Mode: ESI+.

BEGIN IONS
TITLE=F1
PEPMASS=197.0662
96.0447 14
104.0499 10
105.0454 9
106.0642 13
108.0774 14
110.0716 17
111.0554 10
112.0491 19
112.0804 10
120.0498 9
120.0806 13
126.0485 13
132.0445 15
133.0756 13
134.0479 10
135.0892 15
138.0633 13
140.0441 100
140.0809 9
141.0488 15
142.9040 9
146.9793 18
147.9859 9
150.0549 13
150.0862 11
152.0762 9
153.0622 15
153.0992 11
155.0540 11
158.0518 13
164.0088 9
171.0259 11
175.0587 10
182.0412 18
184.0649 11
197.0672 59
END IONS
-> [M+H]+ of C7H8N4O3; best candidate, uncertain: 1,7-dimethyluric acid, Cn1c(=O)[nH]c2[nH]c(=O)n(C)c2c1=O. RT 52 s.

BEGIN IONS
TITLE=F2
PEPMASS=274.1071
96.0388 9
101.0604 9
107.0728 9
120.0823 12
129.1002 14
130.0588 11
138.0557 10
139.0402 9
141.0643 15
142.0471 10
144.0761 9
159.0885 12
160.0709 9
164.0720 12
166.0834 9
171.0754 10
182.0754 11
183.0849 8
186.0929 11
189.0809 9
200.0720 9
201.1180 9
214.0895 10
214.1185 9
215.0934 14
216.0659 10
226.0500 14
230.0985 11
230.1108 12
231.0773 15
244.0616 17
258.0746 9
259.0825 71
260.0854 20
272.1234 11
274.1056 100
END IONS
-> Likely formula C15H15NO4 ([M+H]+, ion C15H16NO4+). RT 52 s.

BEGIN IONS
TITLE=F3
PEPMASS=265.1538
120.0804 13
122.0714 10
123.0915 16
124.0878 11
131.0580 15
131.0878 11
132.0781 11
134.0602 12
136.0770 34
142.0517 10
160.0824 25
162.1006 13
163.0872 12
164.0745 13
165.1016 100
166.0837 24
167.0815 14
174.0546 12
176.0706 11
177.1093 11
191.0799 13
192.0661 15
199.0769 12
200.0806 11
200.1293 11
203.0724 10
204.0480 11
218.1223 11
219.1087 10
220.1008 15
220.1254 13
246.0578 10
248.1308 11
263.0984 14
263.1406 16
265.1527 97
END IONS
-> Ion formula probably C14H21N2O3+. RT 52 s.
Peak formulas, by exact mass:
120.0804 C8H10N+ loss of C6H11NO3
123.0915 C7H11N2+ loss of C7H10O3
134.0602 C8H8NO+ loss of C6H13NO2
163.0872 C9H11N2O+ loss of C5H10O2
165.1016 C9H13N2O+ loss of C5H8O2
167.0815 C8H11N2O2+ loss of C6H10O
176.0706 C10H10NO2+ loss of C4H11NO
191.0799 C10H11N2O2+ loss of C4H10O
192.0661 C10H10NO3+ loss of C4H11N
200.1293 C10H18NO3+ loss of C4H3N
265.1527 precursor

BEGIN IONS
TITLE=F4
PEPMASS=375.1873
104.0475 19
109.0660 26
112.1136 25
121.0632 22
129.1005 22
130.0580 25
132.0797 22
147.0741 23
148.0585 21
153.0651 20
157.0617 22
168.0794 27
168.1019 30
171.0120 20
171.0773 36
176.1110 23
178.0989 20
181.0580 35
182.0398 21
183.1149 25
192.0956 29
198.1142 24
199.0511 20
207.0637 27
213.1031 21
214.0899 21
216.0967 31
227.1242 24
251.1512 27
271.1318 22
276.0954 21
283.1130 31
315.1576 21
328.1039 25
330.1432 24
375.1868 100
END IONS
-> Likely formula C15H26N4O7 ([M+H]+, ion C15H27N4O7+). A better scan would help confirm this. RT 53 s.
Structure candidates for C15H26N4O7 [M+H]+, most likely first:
0.11 Asn-Glu-Leu, CC(C)CC(NC(=O)C(CCC(=O)O)NC(=O)C(N)CC(N)=O)C(=O)O
0.07 Asn-Glu-Ile, CCC(C)C(NC(=O)C(CCC(=O)O)NC(=O)C(N)CC(N)=O)C(=O)O
0.82 none of these
Peak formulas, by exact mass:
132.0797 C9H10N+
153.0651 C7H9N2O2+
157.0617 C6H9N2O3+
168.0794 C12H10N+
168.1019 C9H14NO2+
171.0773 C7H11N2O3+
182.0398 C3H8N3O6+ loss of C12H19NO
199.0511 C11H7N2O2+ loss of C4H20N2O5
213.1031 C13H13N2O+ loss of C2H14N2O6
216.0967 C8H14N3O4+ loss of C7H13NO3
227.1242 C7H19N2O6+ loss of C8H8N2O
276.0954 C13H14N3O4+ loss of C2H13NO3
375.1868 precursor

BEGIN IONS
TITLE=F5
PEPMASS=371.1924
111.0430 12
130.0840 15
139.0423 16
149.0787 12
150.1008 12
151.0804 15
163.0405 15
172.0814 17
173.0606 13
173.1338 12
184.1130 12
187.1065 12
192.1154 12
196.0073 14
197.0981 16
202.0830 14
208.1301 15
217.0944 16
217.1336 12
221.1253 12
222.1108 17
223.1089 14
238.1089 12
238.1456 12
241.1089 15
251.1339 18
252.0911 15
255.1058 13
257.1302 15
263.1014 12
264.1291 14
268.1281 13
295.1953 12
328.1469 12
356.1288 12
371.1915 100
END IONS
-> Ion formula probably C16H27N4O6+. Another ion of the same compound would help confirm this. RT 58 s.
Peak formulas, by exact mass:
111.0430 C6H7O2+
173.0606 C11H9O2+ loss of C5H18N4O4
184.1130 C13H14N+ loss of C3H13N3O6
187.1065 C8H15N2O3+ loss of C8H12N2O3
217.1336 C13H17N2O+ loss of C3H10N2O5
222.1108 C12H16NO3+ loss of C4H11N3O3
223.1089 C11H15N2O3+ loss of C5H12N2O3
241.1089 C13H13N4O+ loss of C3H14O5
251.1339 C8H19N4O5+ loss of C8H8O
263.1014 C13H15N2O4+ loss of C3H12N2O2
268.1281 C12H18N3O4+ loss of C4H9NO2
328.1469 C14H22N3O6+ loss of C2H5N
371.1915 precursor

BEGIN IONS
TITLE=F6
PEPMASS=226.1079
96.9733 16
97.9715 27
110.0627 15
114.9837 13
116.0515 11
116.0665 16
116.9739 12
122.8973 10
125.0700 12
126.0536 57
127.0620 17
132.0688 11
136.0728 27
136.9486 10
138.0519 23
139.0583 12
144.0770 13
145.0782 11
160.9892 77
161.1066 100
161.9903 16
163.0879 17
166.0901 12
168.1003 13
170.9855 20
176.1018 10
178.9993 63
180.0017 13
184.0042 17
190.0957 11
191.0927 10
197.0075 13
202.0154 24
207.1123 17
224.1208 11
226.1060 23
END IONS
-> Ion formula probably C11H16NO4+. A better scan would help confirm this. Much of the strong signal is not assigned to this ion. RT 73 s.

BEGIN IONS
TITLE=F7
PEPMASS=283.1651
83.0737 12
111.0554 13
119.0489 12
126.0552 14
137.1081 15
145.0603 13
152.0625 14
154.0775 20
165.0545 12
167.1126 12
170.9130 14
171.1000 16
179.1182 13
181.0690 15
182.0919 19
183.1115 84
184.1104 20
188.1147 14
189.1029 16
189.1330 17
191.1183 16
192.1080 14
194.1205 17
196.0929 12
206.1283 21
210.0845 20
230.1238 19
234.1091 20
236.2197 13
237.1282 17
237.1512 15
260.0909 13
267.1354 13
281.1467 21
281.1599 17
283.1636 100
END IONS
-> Ion formula probably C14H23N2O4+. Another ion of the same compound would help confirm this. RT 78 s.
Peak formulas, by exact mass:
111.0554 C5H7N2O+ loss of C9H16O3
119.0489 C8H7O+ loss of C6H16N2O3
126.0552 C6H8NO2+ loss of C8H15NO2
137.1081 C8H13N2+ loss of C6H10O4
145.0603 C5H9N2O3+ loss of C9H14O
165.0545 C9H9O3+ loss of C5H14N2O
171.1000 C9H15O3+ loss of C5H8N2O
179.1182 C10H15N2O+ loss of C4H8O3
183.1115 C9H15N2O2+ loss of C5H8O2
184.1104 C13H14N+ loss of CH9NO4
189.1029 C11H13N2O+ loss of C3H10O3
191.1183 C11H15N2O+ loss of C3H8O3
267.1354 C13H19N2O4+ loss of CH4

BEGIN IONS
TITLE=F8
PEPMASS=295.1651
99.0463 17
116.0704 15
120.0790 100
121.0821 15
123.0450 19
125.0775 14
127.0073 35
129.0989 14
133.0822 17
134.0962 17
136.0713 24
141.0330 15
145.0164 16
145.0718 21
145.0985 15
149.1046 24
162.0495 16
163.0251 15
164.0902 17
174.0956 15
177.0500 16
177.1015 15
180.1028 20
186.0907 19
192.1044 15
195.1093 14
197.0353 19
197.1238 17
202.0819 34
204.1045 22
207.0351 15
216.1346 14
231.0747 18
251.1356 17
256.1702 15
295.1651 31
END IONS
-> Ion formula probably C15H23N2O4+. RT 78 s.

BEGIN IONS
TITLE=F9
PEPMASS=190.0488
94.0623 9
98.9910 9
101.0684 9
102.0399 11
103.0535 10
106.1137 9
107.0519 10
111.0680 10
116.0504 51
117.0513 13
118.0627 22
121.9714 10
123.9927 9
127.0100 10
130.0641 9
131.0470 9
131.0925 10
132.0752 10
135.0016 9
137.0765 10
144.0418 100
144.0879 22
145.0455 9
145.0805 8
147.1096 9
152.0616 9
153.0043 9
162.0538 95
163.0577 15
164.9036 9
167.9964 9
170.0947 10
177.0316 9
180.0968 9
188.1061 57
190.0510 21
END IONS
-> Likely formula C10H7NO3 ([M+H]+, ion C10H8NO3+). RT 84 s.

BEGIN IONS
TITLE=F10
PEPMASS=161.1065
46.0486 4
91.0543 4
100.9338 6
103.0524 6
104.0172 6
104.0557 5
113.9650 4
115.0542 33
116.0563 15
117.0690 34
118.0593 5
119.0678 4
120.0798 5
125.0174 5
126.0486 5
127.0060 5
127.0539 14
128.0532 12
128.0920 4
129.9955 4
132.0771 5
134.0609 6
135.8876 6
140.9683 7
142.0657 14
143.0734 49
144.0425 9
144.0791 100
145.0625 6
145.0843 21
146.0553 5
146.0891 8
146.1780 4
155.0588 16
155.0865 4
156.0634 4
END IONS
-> Likely Tryptamine, NCCc1c[nH]c2ccccc12 (C10H12N2, [M+H]+). Likely class: Indoles and derivatives. RT 85 s.
Structure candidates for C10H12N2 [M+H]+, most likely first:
0.80 Tryptamine, NCCc1c[nH]c2ccccc12
0.20 none of these
Peak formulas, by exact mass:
91.0543 C7H7+ loss of C3H6N2
115.0542 C9H7+ loss of CH6N2
117.0690 C9H9+ loss of CH4N2
120.0798 C8H10N+ loss of C2H3N
144.0791 C10H10N+ loss of NH3

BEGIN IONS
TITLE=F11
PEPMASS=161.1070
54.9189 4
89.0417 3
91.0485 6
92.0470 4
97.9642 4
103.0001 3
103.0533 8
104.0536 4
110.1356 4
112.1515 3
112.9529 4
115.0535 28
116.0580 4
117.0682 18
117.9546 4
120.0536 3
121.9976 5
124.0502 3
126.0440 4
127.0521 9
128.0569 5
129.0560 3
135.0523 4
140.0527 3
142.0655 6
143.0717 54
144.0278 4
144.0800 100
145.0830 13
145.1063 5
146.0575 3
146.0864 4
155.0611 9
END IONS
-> Likely Tryptamine, NCCc1c[nH]c2ccccc12 (C10H12N2, [M+H]+). Likely class: Indoles and derivatives. RT 86 s.
Structure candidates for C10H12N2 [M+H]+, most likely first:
0.80 Tryptamine, NCCc1c[nH]c2ccccc12
0.20 none of these
Peak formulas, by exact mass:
103.0533 C8H7+ loss of C2H6N2
115.0535 C9H7+ loss of CH6N2
117.0682 C9H9+ loss of CH4N2
144.0800 C10H10N+ loss of NH3

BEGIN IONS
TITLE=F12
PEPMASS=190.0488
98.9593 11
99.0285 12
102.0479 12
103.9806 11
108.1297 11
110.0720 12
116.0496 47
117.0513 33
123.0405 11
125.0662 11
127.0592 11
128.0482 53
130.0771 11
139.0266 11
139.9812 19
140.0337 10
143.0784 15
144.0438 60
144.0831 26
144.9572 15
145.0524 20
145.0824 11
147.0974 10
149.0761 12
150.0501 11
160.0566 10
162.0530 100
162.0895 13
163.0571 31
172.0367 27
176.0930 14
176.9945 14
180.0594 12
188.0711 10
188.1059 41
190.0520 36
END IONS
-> Likely formula C10H7NO3 ([M+H]+, ion C10H8NO3+). Much of the strong signal is not assigned to this ion. RT 89 s.

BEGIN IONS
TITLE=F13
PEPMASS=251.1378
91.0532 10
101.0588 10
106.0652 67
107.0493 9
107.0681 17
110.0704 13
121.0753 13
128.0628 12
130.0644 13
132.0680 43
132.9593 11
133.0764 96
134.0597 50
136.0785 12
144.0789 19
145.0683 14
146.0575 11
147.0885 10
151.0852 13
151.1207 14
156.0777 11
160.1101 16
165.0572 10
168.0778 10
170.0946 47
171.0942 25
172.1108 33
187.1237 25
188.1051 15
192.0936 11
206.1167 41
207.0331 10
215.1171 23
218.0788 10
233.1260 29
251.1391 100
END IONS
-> Ion formula probably C13H19N2O3+. RT 91 s.
Peak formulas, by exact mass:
91.0532 C7H7+ loss of C6H12N2O3
101.0588 C5H9O2+ loss of C8H10N2O
106.0652 C7H8N+ loss of C6H11NO3
107.0493 C7H7O+ loss of C6H12N2O2
121.0753 C7H9N2+ loss of C6H10O3
130.0644 C9H8N+ loss of C4H11NO3
133.0764 C8H9N2+ loss of C5H10O3
134.0597 C8H8NO+ loss of C5H11NO2
151.0852 C8H11N2O+ loss of C5H8O2
170.0946 C12H12N+ loss of CH7NO3
172.1108 C12H14N+ loss of CH5NO3
187.1237 C12H15N2+ loss of CH2O2 + H2O
188.1051 C12H14NO+ loss of CH5NO2
206.1167 C12H16NO2+ loss of CH3NO
215.1171 C13H15N2O+ loss of 2 H2O
233.1260 C13H17N2O2+ loss of H2O
251.1391 precursor

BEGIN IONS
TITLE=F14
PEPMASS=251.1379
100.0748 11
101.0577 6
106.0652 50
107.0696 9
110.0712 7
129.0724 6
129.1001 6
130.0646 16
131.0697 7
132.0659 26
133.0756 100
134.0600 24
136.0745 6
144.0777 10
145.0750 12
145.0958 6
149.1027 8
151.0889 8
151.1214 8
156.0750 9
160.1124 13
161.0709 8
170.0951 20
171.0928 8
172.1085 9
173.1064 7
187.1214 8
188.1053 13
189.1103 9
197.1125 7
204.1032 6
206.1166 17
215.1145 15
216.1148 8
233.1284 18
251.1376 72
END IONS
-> Ion formula probably C13H19N2O3+. RT 92 s.
Peak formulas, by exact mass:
100.0748 C5H10NO+ loss of C8H9NO2
106.0652 C7H8N+ loss of C6H11NO3
130.0646 C9H8N+ loss of C4H11NO3
132.0659 C5H10NO3+ loss of C8H9N
133.0756 C8H9N2+ loss of C5H10O3
134.0600 C8H8NO+ loss of C5H11NO2
136.0745 C8H10NO+ loss of C5H9NO2
145.0750 C9H9N2+ loss of C4H10O3
145.0958 C6H13N2O2+ loss of C7H6O
151.1214 C9H15N2+ loss of C4H4O3
160.1124 C11H14N+ loss of C2H5NO3
161.0709 C9H9N2O+ loss of C4H10O2
170.0951 C12H12N+ loss of CH7NO3
173.1064 C11H13N2+ loss of C2H6O3
187.1214 C12H15N2+ loss of CH2O2 + H2O
188.1053 C12H14NO+ loss of CH5NO2
206.1166 C12H16NO2+ loss of CH3NO
233.1284 C13H17N2O2+ loss of H2O
251.1376 precursor

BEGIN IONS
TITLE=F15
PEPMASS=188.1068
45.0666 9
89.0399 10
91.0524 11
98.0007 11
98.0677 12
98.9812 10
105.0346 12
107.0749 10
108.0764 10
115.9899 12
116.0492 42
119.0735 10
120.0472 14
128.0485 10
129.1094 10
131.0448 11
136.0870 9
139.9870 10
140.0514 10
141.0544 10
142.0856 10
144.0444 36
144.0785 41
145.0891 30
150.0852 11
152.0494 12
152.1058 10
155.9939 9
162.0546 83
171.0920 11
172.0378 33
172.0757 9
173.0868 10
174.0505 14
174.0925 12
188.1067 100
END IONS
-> Likely formula C12H13NO ([M+H]+, ion C12H14NO+). Much of the strong signal is not assigned to this ion. RT 97 s.

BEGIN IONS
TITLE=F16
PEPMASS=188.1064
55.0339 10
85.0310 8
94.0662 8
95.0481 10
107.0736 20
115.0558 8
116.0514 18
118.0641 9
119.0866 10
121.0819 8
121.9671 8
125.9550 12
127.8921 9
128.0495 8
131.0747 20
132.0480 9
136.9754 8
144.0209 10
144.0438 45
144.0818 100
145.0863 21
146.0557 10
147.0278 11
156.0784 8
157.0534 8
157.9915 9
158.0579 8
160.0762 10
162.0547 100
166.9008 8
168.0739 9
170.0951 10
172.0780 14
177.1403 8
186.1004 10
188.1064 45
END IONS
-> Likely formula C12H13NO ([M+H]+, ion C12H14NO+). RT 99 s.

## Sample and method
Listed for the study as a whole: Homo sapiens, Rattus norvegicus
MS platform: maXis
Preparation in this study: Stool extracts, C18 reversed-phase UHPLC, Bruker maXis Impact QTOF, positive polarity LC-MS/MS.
Material: stool
Method: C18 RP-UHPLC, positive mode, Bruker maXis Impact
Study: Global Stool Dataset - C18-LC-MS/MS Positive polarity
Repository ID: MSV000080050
